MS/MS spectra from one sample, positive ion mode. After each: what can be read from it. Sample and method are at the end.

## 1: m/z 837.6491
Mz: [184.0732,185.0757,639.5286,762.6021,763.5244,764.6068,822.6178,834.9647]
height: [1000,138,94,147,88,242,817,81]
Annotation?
Likely the lipid PC O-40:6 (C48H86NO7P, [M+NH4]+). RT 430 s.

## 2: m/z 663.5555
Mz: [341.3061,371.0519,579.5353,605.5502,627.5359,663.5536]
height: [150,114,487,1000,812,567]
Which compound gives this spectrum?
Mass differences fit 2 H2O to 627.5359. Ion formula probably C39H76NaO6+. RT 419 s.

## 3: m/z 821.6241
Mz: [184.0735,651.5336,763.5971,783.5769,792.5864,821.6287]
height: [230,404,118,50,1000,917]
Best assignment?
Ion formula probably C48H87NO7P+. The selected precursor is its M+1 isotope peak. RT 404 s.

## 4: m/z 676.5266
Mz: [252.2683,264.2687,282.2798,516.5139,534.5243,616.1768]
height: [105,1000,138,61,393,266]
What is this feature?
Tentative formulas, best first: C37H75NO7P+ 0.57; C39H70N3O6+ 0.23. The first would be C37H74NO7P as [M+H]+. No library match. RT 424 s.

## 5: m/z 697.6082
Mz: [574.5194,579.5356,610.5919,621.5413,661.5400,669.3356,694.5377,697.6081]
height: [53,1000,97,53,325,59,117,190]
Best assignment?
Likely inorganic or metal-containing ion. Confidence 0.80. RT 426 s.

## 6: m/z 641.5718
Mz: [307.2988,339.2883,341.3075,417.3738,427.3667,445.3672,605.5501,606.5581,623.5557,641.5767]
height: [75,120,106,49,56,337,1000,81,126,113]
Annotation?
Mass differences fit 2 H2O to 605.5501. Ion formula probably C39H77O6+. RT 416 s.

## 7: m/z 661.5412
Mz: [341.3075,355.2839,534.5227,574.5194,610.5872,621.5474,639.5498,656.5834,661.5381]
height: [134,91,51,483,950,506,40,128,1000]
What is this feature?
Likely inorganic or metal-containing ion. Confidence 0.65. RT 426 s.

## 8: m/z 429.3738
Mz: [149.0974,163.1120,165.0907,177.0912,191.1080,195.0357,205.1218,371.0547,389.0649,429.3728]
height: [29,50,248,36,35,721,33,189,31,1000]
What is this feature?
Composition C29H49O2+; not identified further. A better scan would help confirm this. RT 423 s.

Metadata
Species: Mus musculus
Sample metadata: material: plasma; treatment: Mediterranean diet (maternal); time: 10.4 months of age; method: QTOF positive mode
Dataset: Metabolomics Workbench ST000779 - GNPS - Lipidomics pilot project for mice exposure to bisphenol A and high fat diets
